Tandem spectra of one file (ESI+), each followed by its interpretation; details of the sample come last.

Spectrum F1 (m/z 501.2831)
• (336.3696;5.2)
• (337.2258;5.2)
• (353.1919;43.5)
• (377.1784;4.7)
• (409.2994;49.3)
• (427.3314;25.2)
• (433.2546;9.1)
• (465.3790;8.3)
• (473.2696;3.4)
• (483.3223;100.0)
Ion formula probably C29H41O7+. A better scan would help confirm this. Much of the strong signal is not assigned to this ion. Retention 438 s.

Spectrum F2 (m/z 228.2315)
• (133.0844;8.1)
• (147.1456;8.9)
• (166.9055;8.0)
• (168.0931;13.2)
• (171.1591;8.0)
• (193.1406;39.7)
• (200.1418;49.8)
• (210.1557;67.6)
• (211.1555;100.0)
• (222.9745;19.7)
Ion formula probably C14H30NO+. A better scan would help confirm this. Much of the strong signal is not assigned to this ion. Retention 452 s.

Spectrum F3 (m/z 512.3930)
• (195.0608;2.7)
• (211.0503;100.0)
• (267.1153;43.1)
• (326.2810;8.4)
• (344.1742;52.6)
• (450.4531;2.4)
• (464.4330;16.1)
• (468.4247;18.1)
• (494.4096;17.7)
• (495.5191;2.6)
Ion formula probably C29H54NO6+. A better scan would help confirm this. Much of the strong signal is not assigned to this ion. Retention 478 s.

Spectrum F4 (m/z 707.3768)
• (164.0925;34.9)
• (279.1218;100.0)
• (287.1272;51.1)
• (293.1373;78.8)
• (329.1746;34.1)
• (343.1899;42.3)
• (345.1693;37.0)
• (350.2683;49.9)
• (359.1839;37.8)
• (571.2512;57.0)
Small ions: 164.0925 C7H10N5+. Candidate ion formulas, none certain: C42H51N4O6+ (95% of fragment height). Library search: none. Retention 493 s.

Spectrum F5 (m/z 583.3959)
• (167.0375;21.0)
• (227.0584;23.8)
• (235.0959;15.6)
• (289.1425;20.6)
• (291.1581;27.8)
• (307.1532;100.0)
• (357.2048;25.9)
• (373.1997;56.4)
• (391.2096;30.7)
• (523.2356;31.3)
No formula scored well. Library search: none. Retention 471 s.

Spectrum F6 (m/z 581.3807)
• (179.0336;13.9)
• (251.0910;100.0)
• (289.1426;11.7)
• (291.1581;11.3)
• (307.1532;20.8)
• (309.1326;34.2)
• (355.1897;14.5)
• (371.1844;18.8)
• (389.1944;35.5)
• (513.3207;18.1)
Ion formula probably C36H53O6+. Confidence 0.58. Retention 470 s.
Fragment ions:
  513.3207 C31H45O6+ loss of C5H8
  389.1944 C22H29O6+ loss of C14H24
  371.1844 C22H27O5+
  355.1897 C22H27O4+
  309.1326 C16H21O6+
  307.1532 C17H23O5+
  291.1581 C17H23O4+
  289.1426 C17H21O4+
  251.0910 C13H15O5+
  179.0336 C9H7O4+

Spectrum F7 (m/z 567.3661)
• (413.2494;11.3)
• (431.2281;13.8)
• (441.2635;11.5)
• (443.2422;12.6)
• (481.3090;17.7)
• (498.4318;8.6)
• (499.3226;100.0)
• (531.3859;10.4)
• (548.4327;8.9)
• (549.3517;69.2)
The ion is C35H51O6+. A better scan would help confirm this. Retention 436 s.

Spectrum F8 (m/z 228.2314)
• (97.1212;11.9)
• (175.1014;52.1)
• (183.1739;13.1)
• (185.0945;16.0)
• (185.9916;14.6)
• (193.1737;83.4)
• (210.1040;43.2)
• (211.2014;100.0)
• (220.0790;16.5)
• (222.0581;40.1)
Ion formula probably C14H30NO+. Much of the strong signal is not assigned to this ion. Retention 478 s.

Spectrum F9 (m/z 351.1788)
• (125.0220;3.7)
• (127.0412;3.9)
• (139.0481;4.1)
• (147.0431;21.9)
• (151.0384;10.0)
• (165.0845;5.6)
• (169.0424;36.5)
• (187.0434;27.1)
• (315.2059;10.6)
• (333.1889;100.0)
The ion is C19H27O6+. A better scan would help confirm this. Much of the strong signal is not assigned to this ion. Retention 472 s.

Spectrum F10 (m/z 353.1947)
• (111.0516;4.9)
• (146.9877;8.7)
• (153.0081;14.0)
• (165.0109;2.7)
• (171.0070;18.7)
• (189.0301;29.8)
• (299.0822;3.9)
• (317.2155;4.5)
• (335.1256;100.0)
The ion is C19H29O6+. A better scan would help confirm this. Much of the strong signal is not assigned to this ion. Retention 438 s.

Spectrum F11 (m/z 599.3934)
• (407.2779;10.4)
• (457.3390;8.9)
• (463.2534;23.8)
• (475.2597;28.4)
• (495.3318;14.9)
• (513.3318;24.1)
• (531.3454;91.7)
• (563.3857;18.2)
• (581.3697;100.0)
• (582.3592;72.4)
Ion formula probably C36H55O7+. A better scan would help confirm this. Retention 450 s.

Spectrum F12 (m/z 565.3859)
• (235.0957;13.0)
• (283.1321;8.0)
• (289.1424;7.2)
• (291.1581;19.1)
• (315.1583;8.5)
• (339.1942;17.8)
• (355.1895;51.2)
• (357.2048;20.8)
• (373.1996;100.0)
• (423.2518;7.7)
Ion formula probably C36H53O5+. Likely class: Prenol lipids. Confidence 0.88. Retention 484 s.
Fragment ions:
  423.2518 C27H35O4+ loss of C9H18O
  373.1996 C22H29O5+ loss of C14H24
  357.2048 C22H29O4+
  355.1895 C22H27O4+
  339.1942 C22H27O3+
  315.1583 C19H23O4+
  291.1581 C17H23O4+
  289.1424 C17H21O4+
  283.1321 C18H19O3+
  235.0957 C13H15O4+

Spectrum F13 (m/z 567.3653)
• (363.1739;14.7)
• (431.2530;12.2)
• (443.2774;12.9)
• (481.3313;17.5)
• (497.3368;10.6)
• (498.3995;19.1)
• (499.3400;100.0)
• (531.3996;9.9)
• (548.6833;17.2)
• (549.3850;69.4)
Ion formula probably C35H51O6+. A better scan would help confirm this. Retention 496 s.

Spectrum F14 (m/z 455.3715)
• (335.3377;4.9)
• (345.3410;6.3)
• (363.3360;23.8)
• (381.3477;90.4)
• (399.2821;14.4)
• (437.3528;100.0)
Ion formula probably C27H51O5+. A better scan would help confirm this. Much of the strong signal is not assigned to this ion. Retention 491 s.

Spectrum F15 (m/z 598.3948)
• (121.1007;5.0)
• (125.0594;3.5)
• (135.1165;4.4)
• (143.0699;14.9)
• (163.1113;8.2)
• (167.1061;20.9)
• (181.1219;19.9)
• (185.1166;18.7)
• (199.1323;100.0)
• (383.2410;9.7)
Likely ADC toxin 1, CCC1CC2CCC(O2)C(C)C(=O)OC(CC)CC2CCC(O2)C(C)C(=O)OC(C)CC2CCC(O2)C(C)C(=O)O1 (C32H52O9, [M+NH4]+). Likely class: Macrolides and analogues. Confidence 0.78. Retention 450 s.
Fragment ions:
  383.2410 C21H35O6+
  199.1323 C11H19O3+
  185.1166 C10H17O3+
  181.1219 C11H17O2+
  167.1061 C10H15O2+
  163.1113 C11H15O+
  143.0699 C7H11O3+
  135.1165 C10H15+
  121.1007 C9H13+
Candidates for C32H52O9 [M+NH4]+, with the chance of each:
  ADC toxin 1, CCC1CC2CCC(O2)C(C)C(=O)OC(CC)CC2CCC(O2)C(C)C(=O)OC(C)CC2CCC(O2)C(C)C(=O)O1 78%
  none of these 22%

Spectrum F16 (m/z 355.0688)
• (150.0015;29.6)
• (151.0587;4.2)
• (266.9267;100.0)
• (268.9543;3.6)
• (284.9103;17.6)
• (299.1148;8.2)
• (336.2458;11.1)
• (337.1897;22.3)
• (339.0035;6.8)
Likely siloxane background ion. A better scan would help confirm this. Confidence 0.93. Retention 456 s.

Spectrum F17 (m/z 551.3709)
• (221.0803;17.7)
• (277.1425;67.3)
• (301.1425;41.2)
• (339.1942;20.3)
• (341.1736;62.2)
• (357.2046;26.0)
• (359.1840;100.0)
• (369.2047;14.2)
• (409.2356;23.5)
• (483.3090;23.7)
Ion C35H51O5+, likely [M+H]+ of C35H50O5; structure open. Confidence 0.73. Retention 464 s.
Fragment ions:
  483.3090 C30H43O5+ loss of C5H8
  409.2356 C26H33O4+ loss of C9H18O
  369.2047 C23H29O4+ loss of C12H22O
  359.1840 C21H27O5+ loss of C14H24
  357.2046 C22H29O4+ loss of C13H22O
  341.1736 C21H25O4+
  339.1942 C22H27O3+
  301.1425 C18H21O4+
  277.1425 C16H21O4+
  221.0803 C12H13O4+

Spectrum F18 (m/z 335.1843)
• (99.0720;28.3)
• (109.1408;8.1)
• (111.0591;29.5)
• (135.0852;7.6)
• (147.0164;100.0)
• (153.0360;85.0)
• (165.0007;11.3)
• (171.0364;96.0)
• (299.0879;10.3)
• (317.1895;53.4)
Ion formula probably C19H27O5+. This ion alone may not settle the call. Much of the strong signal is not assigned to this ion. Retention 440 s.

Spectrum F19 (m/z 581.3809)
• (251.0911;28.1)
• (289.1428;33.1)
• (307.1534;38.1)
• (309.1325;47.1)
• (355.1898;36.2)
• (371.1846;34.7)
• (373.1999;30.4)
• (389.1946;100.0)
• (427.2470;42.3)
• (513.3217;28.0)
Ion formula probably C36H53O6+. Confidence 0.58. Retention 449 s.
Fragment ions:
  427.2470 C26H35O5+ loss of C10H18O
  389.1946 C22H29O6+ loss of C14H24
  373.1999 C22H29O5+
  371.1846 C22H27O5+
  355.1898 C22H27O4+
  309.1325 C16H21O6+
  307.1534 C17H23O5+
  289.1428 C17H21O4+
  251.0911 C13H15O5+

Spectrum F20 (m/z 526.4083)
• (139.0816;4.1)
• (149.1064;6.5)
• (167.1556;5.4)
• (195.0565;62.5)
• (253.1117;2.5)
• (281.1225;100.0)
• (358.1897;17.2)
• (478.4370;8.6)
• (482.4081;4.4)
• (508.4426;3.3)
The ion is C30H56NO6+. A better scan would help confirm this. Retention 470 s.

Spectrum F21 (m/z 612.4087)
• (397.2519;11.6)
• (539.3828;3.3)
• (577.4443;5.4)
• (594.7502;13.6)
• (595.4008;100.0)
The ion is C33H58NO9+. A better scan would help confirm this. Much of the strong signal is not assigned to this ion. Retention 476 s.

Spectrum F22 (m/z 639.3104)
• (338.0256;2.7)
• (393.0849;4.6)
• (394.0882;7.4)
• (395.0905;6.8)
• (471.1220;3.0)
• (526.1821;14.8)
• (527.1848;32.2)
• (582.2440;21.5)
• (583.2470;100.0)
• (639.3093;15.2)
Losses from the precursor: C4H8 to 583.2470. Candidate ion formulas, none certain: C31H47N2O12+ (68% of fragment height). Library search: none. Retention 487 s.

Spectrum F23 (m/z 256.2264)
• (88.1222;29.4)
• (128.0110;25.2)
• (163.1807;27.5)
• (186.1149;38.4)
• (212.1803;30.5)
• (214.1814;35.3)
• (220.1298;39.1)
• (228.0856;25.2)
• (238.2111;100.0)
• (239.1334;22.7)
Ion formula probably C15H30NO2+. Much of the strong signal is not assigned to this ion. Retention 444 s.

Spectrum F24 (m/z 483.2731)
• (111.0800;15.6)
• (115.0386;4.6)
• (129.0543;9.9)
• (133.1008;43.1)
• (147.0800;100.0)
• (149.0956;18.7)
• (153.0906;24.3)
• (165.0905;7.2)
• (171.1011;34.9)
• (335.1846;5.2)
Ion formula probably C29H39O6+. Confidence 0.56. Retention 439 s.
Fragment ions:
  335.1846 C19H27O5+ loss of C10H12O
  171.1011 C9H15O3+
  165.0905 C10H13O2+
  153.0906 C9H13O2+
  149.0956 C10H13O+
  147.0800 C10H11O+
  133.1008 C10H13+
  129.0543 C6H9O3+
  115.0386 C5H7O3+
  111.0800 C7H11O+
Candidates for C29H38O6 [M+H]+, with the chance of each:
  C=CCC1OC(c2ccc(CCC)cc2)OC2C(C(O)CO)OC(c3ccc(CCC)cc3)OC12 11%
  none of these 89%

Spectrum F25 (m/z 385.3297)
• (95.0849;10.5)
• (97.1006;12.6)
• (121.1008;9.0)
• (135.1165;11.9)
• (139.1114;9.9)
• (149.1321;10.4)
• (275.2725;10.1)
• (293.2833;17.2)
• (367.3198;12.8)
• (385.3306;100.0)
A weak lead: MG 20:1, C23H44O4, [M+H]+. Confidence 0.59. Retention 454 s.
Fragment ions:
  385.3306 C23H45O4+ precursor
  367.3198 C23H43O3+ loss of H2O
  293.2833 C20H37O+ loss of C3H8O3
  275.2725 C20H35+ loss of C3H10O4
  149.1321 C11H17+
  139.1114 C9H15O+
  135.1165 C10H15+
  121.1008 C9H13+
  97.1006 C7H13+
  95.0849 C7H11+

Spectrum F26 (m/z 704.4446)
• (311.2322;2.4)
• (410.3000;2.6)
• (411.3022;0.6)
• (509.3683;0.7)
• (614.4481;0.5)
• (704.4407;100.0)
[M+Na]+ of C36H63N3O9; a weak lead is Enniatin A, CCC(C)C1C(=O)OC(C(C)C)C(=O)N(C)C(C(C)CC)C(=O)OC(C(C)C)C(=O)N(C)C(C(C)CC)C(=O)OC(C(C)C)C(=O)N1C or something close to it. Likely class: Peptidomimetics. This ion alone may not settle the call. Confidence 0.65. Retention 426 s.
Fragment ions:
  704.4407 C36H63N3NaO9+ precursor
  614.4481 C34H61N3NaO5+ loss of C2H2O4
  311.2322 C17H31N2O3+

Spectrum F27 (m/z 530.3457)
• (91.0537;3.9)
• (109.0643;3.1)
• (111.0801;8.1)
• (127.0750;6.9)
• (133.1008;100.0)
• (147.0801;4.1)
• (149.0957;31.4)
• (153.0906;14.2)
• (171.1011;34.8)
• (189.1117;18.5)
Ion C31H48NO6+, likely [M+NH4]+ of C31H44O6; structure open. Confidence 0.86. Retention 467 s.
Fragment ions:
  189.1117 C9H17O4+
  171.1011 C9H15O3+
  153.0906 C9H13O2+
  149.0957 C10H13O+
  147.0801 C10H11O+
  133.1008 C10H13+
  127.0750 C7H11O2+
  111.0801 C7H11O+

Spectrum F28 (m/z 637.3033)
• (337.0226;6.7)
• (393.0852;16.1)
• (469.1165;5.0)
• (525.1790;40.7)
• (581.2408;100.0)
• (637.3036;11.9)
Losses from the precursor: C4H8 to 581.2408. Candidate ion formulas, none certain: C29H49O15+ (92% of fragment height). Top candidate: [M+H]+ of C29H48O15. Assuming C29H49O15+: fragment formulas: 581.2408 C25H41O15+, 525.1790 C21H33O15+, 469.1165 C17H25O15+, 393.0852 C11H21O15+, 337.0226 C7H13O15+. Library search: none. Retention 481 s.

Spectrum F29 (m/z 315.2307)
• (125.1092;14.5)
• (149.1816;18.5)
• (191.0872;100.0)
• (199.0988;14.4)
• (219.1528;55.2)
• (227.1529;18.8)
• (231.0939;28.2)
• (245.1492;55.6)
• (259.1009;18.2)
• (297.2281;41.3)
Ion formula probably C21H31O2+. A better scan would help confirm this. Much of the strong signal is not assigned to this ion. Retention 489 s.

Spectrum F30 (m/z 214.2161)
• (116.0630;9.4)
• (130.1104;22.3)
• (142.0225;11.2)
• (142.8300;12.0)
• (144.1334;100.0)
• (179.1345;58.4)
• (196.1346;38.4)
Ion formula probably C13H28NO+. A better scan would help confirm this. Much of the strong signal is not assigned to this ion. Retention 444 s.

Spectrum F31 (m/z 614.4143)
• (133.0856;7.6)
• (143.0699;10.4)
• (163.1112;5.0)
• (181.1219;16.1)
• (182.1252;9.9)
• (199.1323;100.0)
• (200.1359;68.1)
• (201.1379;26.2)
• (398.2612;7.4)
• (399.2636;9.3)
Small ions: 143.0699 C7H11O3+, 133.0856 C6H13O3+. No formula scored well. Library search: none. Retention 478 s.

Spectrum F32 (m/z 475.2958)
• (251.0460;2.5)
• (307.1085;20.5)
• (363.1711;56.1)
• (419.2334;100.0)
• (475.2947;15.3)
Ion C28H44O4P+, likely [M+H]+ of C28H43O4P; structure open. Confidence 0.89. Retention 433 s.
Fragment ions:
  475.2947 C28H44O4P+ precursor
  419.2334 C24H36O4P+ loss of C4H8
  363.1711 C20H28O4P+ loss of C8H16
  307.1085 C16H20O4P+ loss of C12H24
Candidates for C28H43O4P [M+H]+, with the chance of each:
  bis(2,4-ditert-butylphenyl) hydrogen phosphate, CC(C)(C)c1ccc(OP(=O)(O)Oc2ccc(C(C)(C)C)cc2C(C)(C)C)c(C(C)(C)C)c1 42%
  bis(3,5-ditert-butyl-4-hydroxyphenyl)phosphinic acid, CC(C)(C)c1cc(P(=O)(O)c2cc(C(C)(C)C)c(O)c(C(C)(C)C)c2)cc(C(C)(C)C)c1O 5%
  CC(C)(C)c1cc(-c2cc(C(C)(C)C)cc(C(C)(C)C)c2OP(O)O)c(O)c(C(C)(C)C)c1 4%
  bis(3,5-ditert-butylphenyl) hydrogen phosphate, CC(C)(C)c1cc(OP(=O)(O)Oc2cc(C(C)(C)C)cc(C(C)(C)C)c2)cc(C(C)(C)C)c1 3%
  CC(C)(C)c1cc(OPOc2cc(C(C)(C)C)c(O)c(C(C)(C)C)c2)cc(C(C)(C)C)c1O (in silico) 3%
  none of these 43%

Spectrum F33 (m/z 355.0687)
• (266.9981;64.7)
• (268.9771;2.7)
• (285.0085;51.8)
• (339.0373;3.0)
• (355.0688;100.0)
Likely siloxane background ion. Confidence 0.95. Retention 483 s.

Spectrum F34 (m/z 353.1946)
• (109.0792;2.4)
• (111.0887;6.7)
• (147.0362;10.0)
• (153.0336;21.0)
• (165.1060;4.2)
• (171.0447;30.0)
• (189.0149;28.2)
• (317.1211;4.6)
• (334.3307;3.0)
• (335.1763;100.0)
The ion is C19H29O6+. A better scan would help confirm this. Much of the strong signal is not assigned to this ion. Retention 470 s.

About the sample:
Source given for the study: soil microbial community
Instrument: LTQ Orbitrap Velos Pro
Treatment: dry soil, no rewetting
Time: 0 min after wet-up
Method: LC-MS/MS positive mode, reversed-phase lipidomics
Material: arid grassland soil
Data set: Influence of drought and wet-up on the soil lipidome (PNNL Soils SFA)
Tags: soil lipidomics, drought, wet-up
